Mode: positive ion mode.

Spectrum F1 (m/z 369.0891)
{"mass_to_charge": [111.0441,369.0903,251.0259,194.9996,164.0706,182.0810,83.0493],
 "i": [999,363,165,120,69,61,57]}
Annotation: By mass alone: 111.0441 C6H7O2+, 83.0493 C5H7O+. Retention time: 3.3 min.

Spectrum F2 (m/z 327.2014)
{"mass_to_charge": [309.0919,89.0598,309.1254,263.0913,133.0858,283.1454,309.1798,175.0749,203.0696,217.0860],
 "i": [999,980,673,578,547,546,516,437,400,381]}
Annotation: Ion formula probably C14H31O8+. This scan alone may not settle the call. Retention time: 3.4 min.

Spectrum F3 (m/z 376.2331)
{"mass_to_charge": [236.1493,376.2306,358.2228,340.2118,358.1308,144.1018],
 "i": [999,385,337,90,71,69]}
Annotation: A weak lead: LDGTS 8:1;O, C18H33NO7, [M+H]+. Retention time: 3.4 min.
Peaks: 376.2306 precursor; 358.2228 C18H32NO6+ (H2O lost); 340.2118 C18H30NO5+ (2 H2O lost); 236.1493 C10H22NO5+; 144.1018 C7H14NO2+

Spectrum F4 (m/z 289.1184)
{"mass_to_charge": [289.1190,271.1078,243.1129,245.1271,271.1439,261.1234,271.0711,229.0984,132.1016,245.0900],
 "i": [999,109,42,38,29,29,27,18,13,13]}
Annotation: Likely formula C15H16N2O4 ([M+H]+, ion C15H17N2O4+). Retention time: 3.2 min.
Chance of each structure for C15H16N2O4 [M+H]+: Apaziquone, Cn1c(C=CCO)c(CO)c2c1C(=O)C=C(N1CC1)C2=O, p=0.30; something else, p=0.70
Peaks: 289.1190 precursor; 271.1078 C15H15N2O3+ (H2O lost); 261.1234 C14H17N2O3+ (CO lost); 243.1129 C14H15N2O2+ (CH2O2 lost)

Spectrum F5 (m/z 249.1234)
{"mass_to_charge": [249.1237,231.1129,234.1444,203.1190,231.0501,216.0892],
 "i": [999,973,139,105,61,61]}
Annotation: Likely formula C13H16N2O3 ([M+H]+, ion C13H17N2O3+). Retention time: 3.2 min.
Chance of each structure for C13H16N2O3 [M+H]+: CC1=C(N2CC2)C(=O)C(CCO)=C(N2CC2)C1=O, p=0.07; Cc1c(CO)c2c(n1C)C(=O)C=C(N(C)C)C2=O, p=0.07; something else, p=0.86
Peaks: 249.1237 precursor; 231.1129 C13H15N2O2+ (H2O lost)

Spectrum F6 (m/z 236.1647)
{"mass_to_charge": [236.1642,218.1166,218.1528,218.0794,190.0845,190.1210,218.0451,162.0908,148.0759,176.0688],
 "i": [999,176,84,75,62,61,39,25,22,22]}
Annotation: Ion formula probably C14H22NO2+. Retention time: 3.7 min.

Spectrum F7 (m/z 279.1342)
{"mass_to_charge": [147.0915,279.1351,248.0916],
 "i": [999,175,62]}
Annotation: Likely alpha-ribazole, Cc1cc2ncn(C3OC(CO)C(O)C3O)c2cc1C (C14H18N2O4, [M+H]+). Likely class: Nucleoside and nucleotide analogues. Retention time: 3.5 min.
Chance of each structure for C14H18N2O4 [M+H]+: alpha-ribazole, Cc1cc2ncn(C3OC(CO)C(O)C3O)c2cc1C, p=0.81; something else, p=0.19
Peaks: 279.1351 precursor; 248.0916 C13H14NO4+ (CH5N lost); 147.0915 C9H11N2+ from *n1cnc2cc(C)c(C)cc21

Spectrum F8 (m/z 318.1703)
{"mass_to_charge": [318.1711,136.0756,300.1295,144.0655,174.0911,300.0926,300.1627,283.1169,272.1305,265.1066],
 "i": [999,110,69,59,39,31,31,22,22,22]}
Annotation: Ion formula probably C18H24NO4+. Retention time: 3.5 min.

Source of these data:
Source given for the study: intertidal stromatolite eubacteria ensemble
Mass spectrometer: Q Exactive
Preparation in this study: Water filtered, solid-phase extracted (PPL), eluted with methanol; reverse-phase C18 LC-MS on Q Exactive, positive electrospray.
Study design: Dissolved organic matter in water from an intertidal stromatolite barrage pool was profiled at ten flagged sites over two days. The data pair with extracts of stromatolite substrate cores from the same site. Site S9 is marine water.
Sample metadata: site: S5; setting: stromatolite barrage pool; extract: methanol (100%); method: C18 reverse phase, positive ESI, Q Exactive; material: pool water (dissolved organic matter)
Study: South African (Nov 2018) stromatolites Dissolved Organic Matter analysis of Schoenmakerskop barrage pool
